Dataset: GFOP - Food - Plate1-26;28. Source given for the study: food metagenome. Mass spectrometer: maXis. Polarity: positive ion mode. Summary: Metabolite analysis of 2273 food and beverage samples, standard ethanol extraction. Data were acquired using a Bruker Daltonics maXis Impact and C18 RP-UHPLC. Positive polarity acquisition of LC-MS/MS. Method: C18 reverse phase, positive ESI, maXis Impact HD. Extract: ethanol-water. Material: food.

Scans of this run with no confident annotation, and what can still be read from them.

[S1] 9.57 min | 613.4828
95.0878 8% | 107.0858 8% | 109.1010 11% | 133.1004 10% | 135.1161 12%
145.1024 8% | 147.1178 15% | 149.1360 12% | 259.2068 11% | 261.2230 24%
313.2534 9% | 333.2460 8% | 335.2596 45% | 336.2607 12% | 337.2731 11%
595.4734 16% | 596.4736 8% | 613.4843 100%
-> Ion formula C39H65O5+; adduct and structure open. This scan alone may not settle the call.

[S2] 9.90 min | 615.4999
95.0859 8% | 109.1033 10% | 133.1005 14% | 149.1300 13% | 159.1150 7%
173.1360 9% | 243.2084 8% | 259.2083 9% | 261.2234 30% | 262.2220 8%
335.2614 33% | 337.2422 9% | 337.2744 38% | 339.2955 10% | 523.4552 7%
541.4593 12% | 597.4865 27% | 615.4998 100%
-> Ion formula C39H67O5+; adduct and structure open. This scan alone may not settle the call.

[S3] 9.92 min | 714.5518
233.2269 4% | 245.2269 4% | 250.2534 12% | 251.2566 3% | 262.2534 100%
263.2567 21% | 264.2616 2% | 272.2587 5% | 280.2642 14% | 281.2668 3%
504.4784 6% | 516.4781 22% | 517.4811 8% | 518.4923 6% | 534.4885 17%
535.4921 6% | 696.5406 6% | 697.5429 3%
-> Tentatively the lipid HexCer 34:2;O3 (C40H75NO9, [M+H]+).
Fragment ions: 696.5406 C40H74NO8+ (H2O lost) | 534.4885 C34H64NO3+ | 518.4923 C34H64NO2+ | 516.4781 C34H62NO2+ | 504.4784 C33H62NO2+ | 280.2642 C18H34NO+ | 272.2587 C16H34NO2+ | 262.2534 C18H32N+ | 250.2534 C17H32N+ | 233.2269 C17H29+

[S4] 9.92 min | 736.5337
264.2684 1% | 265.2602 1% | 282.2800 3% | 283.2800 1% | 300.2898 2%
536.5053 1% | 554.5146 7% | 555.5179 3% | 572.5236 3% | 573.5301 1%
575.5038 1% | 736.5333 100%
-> Best ion formula, uncertain: C42H74NO9+. This scan alone may not settle the call.
Fragment ions: 736.5333 precursor | 575.5038 C37H67O4+ | 572.5236 C34H70NO5+ | 554.5146 C34H68NO4+ | 536.5053 C34H66NO3+ | 300.2898 C18H38NO2+ | 282.2800 C18H36NO+ | 264.2684 C18H34N+

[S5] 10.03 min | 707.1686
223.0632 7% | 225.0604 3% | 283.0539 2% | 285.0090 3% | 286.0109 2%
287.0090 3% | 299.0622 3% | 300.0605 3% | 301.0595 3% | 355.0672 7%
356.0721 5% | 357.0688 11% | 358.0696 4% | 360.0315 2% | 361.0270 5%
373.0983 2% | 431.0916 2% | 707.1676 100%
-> Reads as siloxane background ion. This scan alone may not settle the call.

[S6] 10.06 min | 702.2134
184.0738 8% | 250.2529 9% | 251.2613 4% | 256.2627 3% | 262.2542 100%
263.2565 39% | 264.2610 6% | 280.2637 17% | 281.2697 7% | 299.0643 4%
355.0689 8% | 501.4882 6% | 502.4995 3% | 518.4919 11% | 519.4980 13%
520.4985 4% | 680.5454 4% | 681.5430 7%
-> Reads as siloxane background ion. This scan alone may not settle the call.

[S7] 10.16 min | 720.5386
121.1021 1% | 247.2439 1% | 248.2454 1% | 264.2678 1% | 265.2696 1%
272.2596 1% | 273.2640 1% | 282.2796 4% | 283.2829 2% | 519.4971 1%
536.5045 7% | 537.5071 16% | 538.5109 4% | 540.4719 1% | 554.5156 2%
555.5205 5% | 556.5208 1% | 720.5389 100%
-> Ion formula C40H75NNaO8+; adduct and structure open. This ion alone may not settle the call.

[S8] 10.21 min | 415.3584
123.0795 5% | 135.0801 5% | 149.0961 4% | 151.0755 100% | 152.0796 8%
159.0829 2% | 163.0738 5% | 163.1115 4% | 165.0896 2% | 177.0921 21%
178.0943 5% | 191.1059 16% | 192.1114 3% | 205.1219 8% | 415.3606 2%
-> Best ion formula, uncertain: C28H47O2+. Class: Prenol lipids.
Fragment ions: 415.3606 precursor | 205.1219 C13H17O2+ | 191.1059 C12H15O2+ | 151.0755 C9H11O2+ | 149.0961 C10H13O+ | 135.0801 C9H11O+ | 123.0795 C8H11O+
Possible structures for C28H46O2 [M+H]+ (probability): 28% CC(C)=CCCC(C)CCCC(C)CCCC1(C)CCc2cc(O)c(C)c(C)c2O1 | 13% CC(C)=CCCC(C)CCCC(C)CCCC1(C)CCc2c(C)c(O)cc(C)c2O1 | 59% something else

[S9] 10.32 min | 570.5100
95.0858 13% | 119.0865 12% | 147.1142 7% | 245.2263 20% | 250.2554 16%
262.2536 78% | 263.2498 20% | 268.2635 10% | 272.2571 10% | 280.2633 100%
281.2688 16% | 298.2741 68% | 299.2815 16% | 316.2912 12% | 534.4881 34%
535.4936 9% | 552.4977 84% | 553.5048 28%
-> C34H68NO5+; most likely C34H67NO5 as [M+H]+. No structure assigned.
Fragment ions: 552.4977 C34H66NO4+ (H2O lost) | 534.4881 C34H64NO3+ (2 H2O lost) | 298.2741 C18H36NO2+ | 280.2633 C18H34NO+ | 268.2635 C17H34NO+ | 262.2536 C18H32N+ | 245.2263 C18H29+ | 119.0865 C9H11+ | 95.0858 C7H11+

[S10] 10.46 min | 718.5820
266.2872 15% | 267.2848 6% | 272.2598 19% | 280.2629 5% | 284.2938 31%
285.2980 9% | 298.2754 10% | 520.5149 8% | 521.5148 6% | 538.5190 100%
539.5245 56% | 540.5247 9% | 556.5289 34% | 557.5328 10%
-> Likely the lipid HexCer 34:0;O3 (C40H79NO9, [M+H]+).
Fragment ions: 556.5289 C34H70NO4+ | 538.5190 C34H68NO3+ | 284.2938 C18H38NO+ | 280.2629 C18H34NO+

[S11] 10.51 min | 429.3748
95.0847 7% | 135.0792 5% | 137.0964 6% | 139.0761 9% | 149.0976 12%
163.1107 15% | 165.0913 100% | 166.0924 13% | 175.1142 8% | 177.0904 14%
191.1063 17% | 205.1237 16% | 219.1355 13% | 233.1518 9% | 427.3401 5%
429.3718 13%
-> Best ion formula, uncertain: C29H49O2+. Class: Prenol lipids. This scan alone may not settle the call.
Fragment ions: 429.3718 precursor | 191.1063 C12H15O2+ | 177.0904 C11H13O2+ | 165.0913 C10H13O2+ | 139.0761 C8H11O2+ | 137.0964 C9H13O+ | 95.0847 C7H11+
Possible structures for C29H48O2 [M+H]+ (probability): 30% C=C(C)CCCC(C)CCCC(C)CCCC1(C)CCc2c(C)c(O)c(C)c(C)c2O1 | 3% C=C(C)C(CCC(C)CCCC(C)C)CCC1(C)CCc2c(C)c(O)c(C)c(C)c2O1 | 67% something else

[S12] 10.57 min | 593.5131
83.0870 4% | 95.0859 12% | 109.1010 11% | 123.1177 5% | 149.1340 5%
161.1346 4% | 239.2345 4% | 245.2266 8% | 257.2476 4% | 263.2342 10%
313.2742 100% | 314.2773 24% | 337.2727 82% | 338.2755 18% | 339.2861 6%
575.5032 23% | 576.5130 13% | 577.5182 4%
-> Best ion formula, uncertain: C37H69O5+.
Fragment ions: 576.5130 C37H68O4+• | 575.5032 C37H67O4+ (H2O lost) | 337.2727 C21H37O3+ | 313.2742 C19H37O3+ | 245.2266 C18H29+ | 123.1177 C9H15+ | 109.1010 C8H13+ | 95.0859 C7H11+

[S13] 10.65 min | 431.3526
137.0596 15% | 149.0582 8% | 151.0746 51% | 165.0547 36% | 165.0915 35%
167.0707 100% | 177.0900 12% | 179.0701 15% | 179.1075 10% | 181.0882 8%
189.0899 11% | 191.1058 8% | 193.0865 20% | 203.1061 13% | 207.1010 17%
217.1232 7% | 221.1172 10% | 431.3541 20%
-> C28H47O3+; most likely C28H46O3 as [M+H]+. No structure assigned.
Fragment ions: 431.3541 precursor | 221.1172 C13H17O3+ | 217.1232 C14H17O2+ | 207.1010 C12H15O3+ | 203.1061 C13H15O2+ | 193.0865 C11H13O3+ | 191.1058 C12H15O2+ | 179.1075 C11H15O2+ | 179.0701 C10H11O3+ | 177.0900 C11H13O2+ | 167.0707 C9H11O3+ | 165.0915 C10H13O2+ | 165.0547 C9H9O3+ | 151.0746 C9H11O2+ | 137.0596 C8H9O2+
Possible structures for C28H46O3 [M+H]+ (probability): 11% CC1=C(C)C2=C(CCC(C)(CCCC(C)CCCC(C)CCCC(C)C)O2)C(=O)C1=O | 6% CC(=CCC1=C(O)C(C)=C(C)C(=O)C1=O)CCCC(C)CCCC(C)CCCC(C)C | 5% Cc1c(O)cc2c(c1C)OC(C)(CCCC(C)CCCC(C)CCCC(C)C)CC2=O | 3% Cc1c(O)cc2c(c1C=O)OC(C)(CCCC(C)CCCC(C)CCCC(C)C)CC2 | 75% something else

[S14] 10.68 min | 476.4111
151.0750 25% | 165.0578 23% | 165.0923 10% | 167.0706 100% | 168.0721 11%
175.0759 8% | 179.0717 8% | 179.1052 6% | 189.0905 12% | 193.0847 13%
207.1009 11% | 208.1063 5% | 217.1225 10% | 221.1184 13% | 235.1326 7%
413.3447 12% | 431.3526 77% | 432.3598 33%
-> Precursor loses C2H7N to 431.3526. Tentative formulas, best first: C30H54NO3+ (score 0.72, explains 67%). The first would be C30H53NO3 as [M+H]+. Under C30H54NO3+: assigned ions: 431.3526 C28H47O3+, 235.1326 C14H19O3+, 217.1225 C14H17O2+, 207.1009 C12H15O3+, 189.0905 C12H13O2+, 175.0759 C11H11O2+, 167.0706 C9H11O3+, 151.0750 C9H11O2+.

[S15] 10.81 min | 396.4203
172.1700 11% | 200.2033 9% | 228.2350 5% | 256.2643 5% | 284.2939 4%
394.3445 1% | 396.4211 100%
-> [M+H]+ of C26H53NO; a weak lead is N-octyloctadecanamide, CCCCCCCCCCCCCCCCCC(=O)NCCCCCCCC or something close to it. Class: Fatty Acyls.
Fragment ions: 396.4211 precursor | 284.2939 C18H38NO+ | 256.2643 C16H34NO+ | 172.1700 C10H22NO+
Possible structures for C26H53NO [M+H]+ (probability): 13% N-octyloctadecanamide, CCCCCCCCCCCCCCCCCC(=O)NCCCCCCCC | 12% N-hexadecyldecanamide, CCCCCCCCCCCCCCCCNC(=O)CCCCCCCCC | 7% 16-methyl-N-octylheptadecanamide, CCCCCCCCNC(=O)CCCCCCCCCCCCCCC(C)C | 4% N,N-dioctyldecanamide, CCCCCCCCCC(=O)N(CCCCCCCC)CCCCCCCC | 64% something else

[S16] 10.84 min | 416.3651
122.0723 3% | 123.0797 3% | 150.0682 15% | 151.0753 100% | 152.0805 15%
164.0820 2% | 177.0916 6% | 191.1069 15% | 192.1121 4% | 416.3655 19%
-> Tentative formulas, best first: C24H51NO2P+ (score 0.09, explains 54%).

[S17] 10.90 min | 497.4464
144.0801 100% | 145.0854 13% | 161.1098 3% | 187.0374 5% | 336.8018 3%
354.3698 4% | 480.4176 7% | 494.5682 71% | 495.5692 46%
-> [M+H]+ of C33H56N2O; a weak lead is Tricosanoic acid tryptamide, CCCCCCCCCCCCCCCCCCCCCCC(=O)NCCc1c[nH]c2ccccc12 or something close to it. Some main peaks are unassigned, so the spectrum may be mixed.

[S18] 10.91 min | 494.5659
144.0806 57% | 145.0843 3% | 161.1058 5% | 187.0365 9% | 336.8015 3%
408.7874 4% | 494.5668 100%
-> Best ion formula, uncertain: C34H72N+.

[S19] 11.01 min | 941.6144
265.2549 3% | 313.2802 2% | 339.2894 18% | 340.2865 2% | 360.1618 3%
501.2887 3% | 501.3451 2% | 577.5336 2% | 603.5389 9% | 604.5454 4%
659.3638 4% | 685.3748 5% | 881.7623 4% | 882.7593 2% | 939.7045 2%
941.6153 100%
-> C51H90O13P+; most likely C51H89O13P as [M+H]+. No structure assigned.

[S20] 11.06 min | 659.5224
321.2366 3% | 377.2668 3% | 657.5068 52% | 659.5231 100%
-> Ion formula C39H72NaO6+; adduct and structure open.

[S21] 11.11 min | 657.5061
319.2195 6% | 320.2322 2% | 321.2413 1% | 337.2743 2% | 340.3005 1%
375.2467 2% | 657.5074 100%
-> Ion formula C39H70NaO6+; adduct and structure open. This scan alone may not settle the call.

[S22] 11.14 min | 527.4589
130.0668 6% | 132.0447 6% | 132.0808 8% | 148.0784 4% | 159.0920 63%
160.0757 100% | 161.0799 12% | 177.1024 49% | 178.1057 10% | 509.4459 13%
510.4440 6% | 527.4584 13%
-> [M+H]+ of C34H58N2O2; probably N-lignoceroyl-5-hydroxytryptamide, CCCCCCCCCCCCCCCCCCCCCCCC(=O)NCCc1c[nH]c2ccc(O)cc12 or a near isomer. Class: Indoles and derivatives.
Fragment ions: 527.4584 precursor | 509.4459 C34H57N2O+ (H2O lost) | 177.1024 C10H13N2O+ | 160.0757 C10H10NO+ | 159.0920 C10H11N2+ | 132.0808 C9H10N+ | 132.0447 C8H6NO+
Possible structures for C34H58N2O2 [M+H]+ (probability): 79% N-lignoceroyl-5-hydroxytryptamide, CCCCCCCCCCCCCCCCCCCCCCCC(=O)NCCc1c[nH]c2ccc(O)cc12 | 21% something else

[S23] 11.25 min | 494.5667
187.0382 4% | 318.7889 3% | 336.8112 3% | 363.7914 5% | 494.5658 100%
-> Best ion formula, uncertain: C34H72N+.

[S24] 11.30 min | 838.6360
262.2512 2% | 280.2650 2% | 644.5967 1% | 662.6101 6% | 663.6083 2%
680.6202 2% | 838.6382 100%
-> Likely the lipid HexCer 40:1;O4 (C46H89NO10, [M+Na]+). This ion alone may not settle the call.
Fragment ions: 838.6382 precursor | 680.6202 C42H82NO5+ | 662.6101 C42H80NO4+ | 262.2512 C16H33NNa+

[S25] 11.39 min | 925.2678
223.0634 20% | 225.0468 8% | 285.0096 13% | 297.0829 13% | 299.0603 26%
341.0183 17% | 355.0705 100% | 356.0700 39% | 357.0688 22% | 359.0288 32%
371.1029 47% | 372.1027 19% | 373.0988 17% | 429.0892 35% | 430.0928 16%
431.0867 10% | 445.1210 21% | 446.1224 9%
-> Reads as siloxane background ion.
